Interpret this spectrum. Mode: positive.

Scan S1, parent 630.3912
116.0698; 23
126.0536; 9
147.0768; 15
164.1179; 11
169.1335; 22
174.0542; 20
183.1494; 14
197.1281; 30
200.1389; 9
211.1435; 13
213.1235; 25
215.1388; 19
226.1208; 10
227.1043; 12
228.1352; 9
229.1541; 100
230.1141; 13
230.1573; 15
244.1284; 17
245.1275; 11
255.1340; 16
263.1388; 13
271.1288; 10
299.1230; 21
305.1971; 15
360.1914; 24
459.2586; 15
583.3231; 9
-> Fragments with one fitting formula: 116.0698 C5H10NO2+. Retention 362 s.

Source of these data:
Organism: Photorhabdus or Xenorhabdus
Mass spectrometer: impact
Preparation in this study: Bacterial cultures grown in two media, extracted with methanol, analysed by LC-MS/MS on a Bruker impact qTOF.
Method: Bruker impact qTOF LC-MS/MS
Extract: methanol
Material: bacterial culture extract
Title: PhotoXeno Thai screen
Keywords: Thailand, Bacteria, Xenorhabdus, Photorhabdus
Repository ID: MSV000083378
